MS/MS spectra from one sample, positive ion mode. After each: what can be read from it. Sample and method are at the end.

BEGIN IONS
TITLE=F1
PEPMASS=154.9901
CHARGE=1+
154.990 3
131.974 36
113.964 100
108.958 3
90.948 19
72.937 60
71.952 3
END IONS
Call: Likely inorganic or metal-containing ion. Estimated probability 0.80. tR 3.8 min.

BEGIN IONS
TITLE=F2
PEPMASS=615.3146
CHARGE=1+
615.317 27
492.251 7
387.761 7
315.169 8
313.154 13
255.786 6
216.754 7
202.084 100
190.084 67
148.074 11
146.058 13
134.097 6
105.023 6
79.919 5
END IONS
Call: Tentatively Urobilinogen, CCC1=C(C)C(Cc2[nH]c(Cc3[nH]c(CC4NC(=O)C(C)=C4CC)c(C)c3CCC(=O)O)c(CCC(=O)O)c2C)NC1=O (C33H44N4O6, [M+Na]+). Estimated probability 0.65. tR 3.8 min.
Peak assignments: 615.317 C33H44N4NaO6+ (precursor) | 315.169 C16H24N2NaO3+ | 313.154 C18H21N2O3+ | 202.084 C10H13NNaO2+ | 190.084 C9H13NNaO2+ | 148.074 C7H11NNaO+ | 146.058 C7H9NNaO+ | 134.097 C9H12N+
Candidates for C33H44N4O6 [M+Na]+, with the chance of each: Urobilinogen, CCC1=C(C)C(Cc2[nH]c(Cc3[nH]c(CC4NC(=O)C(C)=C4CC)c(C)c3CCC(=O)O)c(CCC(=O)O)c2C)NC1=O 65% | CCC1=C(C)C(Cc2[nH]c(Cc3[nH]c(CC4NC(=O)C(CC)=C4C)c(C)c3CCC(=O)O)c(CCC(=O)O)c2C)NC1=O 8% | other 27%

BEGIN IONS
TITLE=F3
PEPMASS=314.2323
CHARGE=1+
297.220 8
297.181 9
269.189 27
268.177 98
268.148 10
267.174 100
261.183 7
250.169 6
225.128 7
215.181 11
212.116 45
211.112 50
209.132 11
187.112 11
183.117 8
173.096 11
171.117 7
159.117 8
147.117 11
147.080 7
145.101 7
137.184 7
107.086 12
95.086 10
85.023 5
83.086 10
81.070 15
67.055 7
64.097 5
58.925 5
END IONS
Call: Composition C17H32NO4+; not identified further. A better scan would help confirm this. Some main peaks are unassigned, so the spectrum may be mixed. tR 3.8 min.

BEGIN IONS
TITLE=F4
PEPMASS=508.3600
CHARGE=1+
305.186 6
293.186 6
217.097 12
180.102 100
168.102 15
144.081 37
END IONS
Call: Tentative composition C27H51NNaO6+. Another ion of the same compound would help confirm this. Estimated probability 0.85. tR 3.9 min.
Peak assignments: 180.102 C10H14NO2+ | 168.102 C9H14NO2+ | 144.081 C10H10N+

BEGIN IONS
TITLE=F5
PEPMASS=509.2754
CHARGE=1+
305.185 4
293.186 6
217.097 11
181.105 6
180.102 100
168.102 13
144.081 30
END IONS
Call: Formula candidates: C28H37N4O5+ (score 0.33, explains 100%). Small ions: 144.081 C10H10N+. tR 3.9 min.

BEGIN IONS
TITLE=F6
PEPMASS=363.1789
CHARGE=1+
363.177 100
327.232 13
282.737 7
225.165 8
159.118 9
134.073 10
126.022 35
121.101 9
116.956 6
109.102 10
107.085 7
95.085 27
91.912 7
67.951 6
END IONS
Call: Small ions: 121.101 C9H13+, 109.102 C8H13+, 107.085 C8H11+, 95.085 C7H11+. tR 3.9 min.

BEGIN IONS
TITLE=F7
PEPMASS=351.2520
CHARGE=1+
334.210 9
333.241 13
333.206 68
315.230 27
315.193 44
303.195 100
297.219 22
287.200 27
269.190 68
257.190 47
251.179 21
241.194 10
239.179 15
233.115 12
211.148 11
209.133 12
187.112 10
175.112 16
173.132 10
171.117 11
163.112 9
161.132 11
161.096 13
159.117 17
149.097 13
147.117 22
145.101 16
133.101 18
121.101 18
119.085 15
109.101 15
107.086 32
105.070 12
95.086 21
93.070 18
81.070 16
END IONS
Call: Tentative composition C21H35O4+. Estimated probability 0.57. tR 4.0 min.
Peak assignments: 333.241 C21H33O3+ | 303.195 C19H27O3+ | 287.200 C19H27O2+ | 269.190 C19H25O+ | 257.190 C18H25O+ | 251.179 C19H23+ | 241.194 C18H25+ | 239.179 C18H23+ | 187.112 C13H15O+ | 175.112 C12H15O+ | 173.132 C13H17+ | 171.117 C13H15+ | 163.112 C11H15O+ | 161.132 C12H17+ | 161.096 C11H13O+ | 159.117 C12H15+ | 149.097 C10H13O+ | 147.117 C11H15+ | 145.101 C11H13+ | 133.101 C10H13+ | 121.101 C9H13+ | 119.085 C9H11+ | 109.101 C8H13+ | 107.086 C8H11+ | 105.070 C8H9+ | 95.086 C7H11+ | 93.070 C7H9+ | 81.070 C6H9+
Candidates for C21H34O4 [M+H]+, with the chance of each: 3alpha,20alpha,21-Trihydroxy-5beta-pregnane-11-one, CC12CC(=O)C3C(CCC4CC(O)CCC43C)C1CCC2C(O)CO 13% | Pregnanetriolone, CC(O)C1(O)CCC2C3CCC4CC(O)CCC4(C)C3C(=O)CC21C 6% | other 81%

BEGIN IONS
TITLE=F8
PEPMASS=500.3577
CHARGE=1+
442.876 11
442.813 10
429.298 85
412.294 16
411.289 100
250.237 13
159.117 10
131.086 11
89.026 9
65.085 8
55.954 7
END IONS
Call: Composition C27H50NO7+; not identified further. A better scan would help confirm this. tR 4.0 min.

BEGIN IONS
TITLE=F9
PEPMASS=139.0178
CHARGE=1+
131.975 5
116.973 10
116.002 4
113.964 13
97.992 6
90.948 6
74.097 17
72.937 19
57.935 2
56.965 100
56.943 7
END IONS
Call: Likely inorganic or metal-containing ion. Estimated probability 0.80. tR 4.0 min.

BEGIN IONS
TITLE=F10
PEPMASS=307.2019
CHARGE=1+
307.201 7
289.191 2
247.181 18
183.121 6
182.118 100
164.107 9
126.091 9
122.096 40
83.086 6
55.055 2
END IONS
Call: Tentative composition C17H27N2O3+. Estimated probability 0.51. tR 4.1 min.
Peak assignments: 307.201 C17H27N2O3+ (precursor) | 247.181 C15H23N2O+ | 182.118 C10H16NO2+ | 164.107 C10H14NO+ | 126.091 C7H12NO+ | 122.096 C8H12N+ | 83.086 C6H11+

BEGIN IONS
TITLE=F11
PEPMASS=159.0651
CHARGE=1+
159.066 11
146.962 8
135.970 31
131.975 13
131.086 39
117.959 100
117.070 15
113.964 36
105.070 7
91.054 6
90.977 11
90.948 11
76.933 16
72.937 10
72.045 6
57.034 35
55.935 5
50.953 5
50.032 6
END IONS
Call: Tentative composition C7H11O4+. A better scan would help confirm this. tR 4.1 min.

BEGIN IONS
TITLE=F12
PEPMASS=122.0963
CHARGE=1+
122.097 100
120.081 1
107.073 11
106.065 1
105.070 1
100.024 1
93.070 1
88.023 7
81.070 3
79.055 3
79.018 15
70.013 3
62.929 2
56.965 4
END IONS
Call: Likely formula C8H11N ([M+H]+, ion C8H12N+). tR 4.1 min.

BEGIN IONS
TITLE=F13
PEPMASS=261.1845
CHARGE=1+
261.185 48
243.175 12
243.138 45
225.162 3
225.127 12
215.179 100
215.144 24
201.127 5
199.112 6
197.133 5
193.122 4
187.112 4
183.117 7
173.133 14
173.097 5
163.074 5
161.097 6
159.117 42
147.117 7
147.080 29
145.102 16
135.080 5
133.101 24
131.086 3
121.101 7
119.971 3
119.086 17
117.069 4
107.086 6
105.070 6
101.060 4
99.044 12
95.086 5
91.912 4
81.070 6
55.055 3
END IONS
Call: Likely formula C17H24O2 ([M+H]+, ion C17H25O2+). Estimated probability 0.90. tR 4.1 min.
Peak assignments: 261.185 C17H25O2+ (precursor) | 243.175 C17H23O+ | 215.179 C16H23+ | 201.127 C14H17O+ | 199.112 C14H15O+ | 197.133 C15H17+ | 193.122 C12H17O2+ | 183.117 C14H15+ | 173.133 C13H17+ | 173.097 C12H13O+ | 161.097 C11H13O+ | 159.117 C12H15+ | 147.117 C11H15+ | 147.080 C10H11O+ | 145.102 C11H13+ | 135.080 C9H11O+ | 133.101 C10H13+ | 121.101 C9H13+ | 119.086 C9H11+ | 107.086 C8H11+ | 105.070 C8H9+ | 99.044 C5H7O2+ | 95.086 C7H11+ | 81.070 C6H9+

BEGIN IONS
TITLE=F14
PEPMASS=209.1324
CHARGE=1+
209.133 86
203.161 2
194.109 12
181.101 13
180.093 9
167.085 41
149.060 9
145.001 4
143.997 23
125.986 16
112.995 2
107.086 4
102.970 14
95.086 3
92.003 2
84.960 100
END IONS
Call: Probably not a sample metabolite as such: calcium adduct ion, CaC10H21N2+. Estimated probability 0.58. tR 4.1 min.

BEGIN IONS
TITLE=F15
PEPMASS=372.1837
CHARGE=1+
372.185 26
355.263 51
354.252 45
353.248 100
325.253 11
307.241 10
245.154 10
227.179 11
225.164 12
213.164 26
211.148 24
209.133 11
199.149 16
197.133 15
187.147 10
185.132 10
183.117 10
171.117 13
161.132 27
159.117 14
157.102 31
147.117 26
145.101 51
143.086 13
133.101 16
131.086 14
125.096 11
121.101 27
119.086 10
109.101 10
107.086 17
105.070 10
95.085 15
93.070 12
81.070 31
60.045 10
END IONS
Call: Small ions: 171.117 C13H15+, 161.132 C12H17+, 159.117 C12H15+, 157.102 C12H13+, 147.117 C11H15+, 145.101 C11H13+, 143.086 C11H11+, 133.101 C10H13+, 131.086 C10H11+, 125.096 C8H13O+, 121.101 C9H13+, 119.086 C9H11+, 109.101 C8H13+, 107.086 C8H11+, 105.070 C8H9+, 95.085 C7H11+, 93.070 C7H9+, 81.070 C6H9+, 60.045 C2H6NO+. tR 4.1 min.

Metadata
Species: Rattus norvegicus
Instrument: Q Exactive
Study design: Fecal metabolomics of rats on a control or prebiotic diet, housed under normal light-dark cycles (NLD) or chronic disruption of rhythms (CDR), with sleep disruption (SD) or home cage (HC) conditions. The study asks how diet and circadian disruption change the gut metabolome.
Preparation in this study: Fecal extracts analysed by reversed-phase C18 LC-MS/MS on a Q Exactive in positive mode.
Treatment: control diet
Material: feces
Setting: normal light-dark cycle
Study: ONR Primary - Rat - fecal
Keywords: ONR, Stool, metabolomics, sleep, GNPS
